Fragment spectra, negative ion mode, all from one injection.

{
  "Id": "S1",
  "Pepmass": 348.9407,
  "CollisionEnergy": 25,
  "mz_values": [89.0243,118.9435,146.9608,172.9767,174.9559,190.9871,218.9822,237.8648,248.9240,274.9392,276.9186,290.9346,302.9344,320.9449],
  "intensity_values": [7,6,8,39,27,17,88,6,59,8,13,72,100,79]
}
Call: Likely inorganic or metal-containing ion.

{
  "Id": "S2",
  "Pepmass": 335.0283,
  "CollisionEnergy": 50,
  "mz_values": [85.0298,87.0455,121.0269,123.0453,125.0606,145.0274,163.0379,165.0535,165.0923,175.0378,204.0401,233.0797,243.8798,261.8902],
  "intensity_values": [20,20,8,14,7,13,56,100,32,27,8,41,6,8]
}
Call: Low-mass fragments fit 125.0606 C7H9O2-, 123.0453 C7H7O2-, 87.0455 C4H7O2-, 85.0298 C4H5O2-.

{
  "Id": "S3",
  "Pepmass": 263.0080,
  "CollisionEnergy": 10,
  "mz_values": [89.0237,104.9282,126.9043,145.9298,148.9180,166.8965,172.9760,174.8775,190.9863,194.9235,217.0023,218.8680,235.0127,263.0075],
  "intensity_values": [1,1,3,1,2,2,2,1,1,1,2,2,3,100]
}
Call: Likely inorganic or metal-containing ion.

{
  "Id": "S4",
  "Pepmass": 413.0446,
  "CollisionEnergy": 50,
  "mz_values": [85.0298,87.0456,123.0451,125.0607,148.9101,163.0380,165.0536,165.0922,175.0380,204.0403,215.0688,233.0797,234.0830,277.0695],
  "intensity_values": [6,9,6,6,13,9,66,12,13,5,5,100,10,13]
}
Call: Low-mass fragments fit 165.0922 C10H13O2-, 125.0607 C7H9O2-, 123.0451 C7H7O2-, 87.0456 C4H7O2-, 85.0298 C4H5O2-.

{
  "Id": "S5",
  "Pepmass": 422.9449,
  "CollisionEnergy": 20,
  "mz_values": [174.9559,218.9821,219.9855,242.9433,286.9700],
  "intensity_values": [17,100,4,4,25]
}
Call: Likely inorganic or metal-containing ion.

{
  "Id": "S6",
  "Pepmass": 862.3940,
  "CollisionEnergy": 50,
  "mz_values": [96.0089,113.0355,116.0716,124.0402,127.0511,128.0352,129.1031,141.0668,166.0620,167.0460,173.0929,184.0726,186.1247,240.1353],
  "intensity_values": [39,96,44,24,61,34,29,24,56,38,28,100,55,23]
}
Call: C38H56N9O14-; most likely C38H57N9O14 as [M-H]-. No structure assigned.
Annotated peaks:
- 96.0089 C4H2NO2-
- 113.0355 C4H5N2O2-
- 116.0716 C5H10NO2-
- 124.0402 C6H6NO2-
- 127.0511 C5H7N2O2-
- 128.0352 C5H6NO3-
- 129.1031 C6H13N2O-
- 141.0668 C6H9N2O2-
- 166.0620 C7H8N3O2-
- 167.0460 C7H7N2O3-
- 173.0929 C7H13N2O3-
- 184.0726 C7H10N3O3-
- 186.1247 C8H16N3O2-
- 240.1353 C11H18N3O3-

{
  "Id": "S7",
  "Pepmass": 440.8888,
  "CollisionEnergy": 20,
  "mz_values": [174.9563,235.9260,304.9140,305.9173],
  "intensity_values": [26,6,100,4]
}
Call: Likely inorganic or metal-containing ion. This scan alone may not settle the call.

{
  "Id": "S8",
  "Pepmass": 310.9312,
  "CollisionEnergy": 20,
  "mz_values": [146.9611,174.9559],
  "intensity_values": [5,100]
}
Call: Likely inorganic or metal-containing ion.

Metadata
Species named by the depositors: Homo sapiens
Project: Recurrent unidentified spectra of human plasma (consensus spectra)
